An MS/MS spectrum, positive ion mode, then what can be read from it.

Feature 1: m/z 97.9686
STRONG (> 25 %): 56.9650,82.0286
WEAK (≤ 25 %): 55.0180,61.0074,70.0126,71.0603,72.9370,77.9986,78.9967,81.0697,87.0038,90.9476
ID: No confident match or formula. Elutes at 69 s.

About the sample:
The study covers: Aspergillaceae sp., Meruliaceae sp.
MS platform: Q Exactive Plus
Material: surface swab of wetted wood coupon (microbial growth)
Method: reverse phase LC-MS/MS, Q Exactive Plus
Extract: ethanol swab extract
Data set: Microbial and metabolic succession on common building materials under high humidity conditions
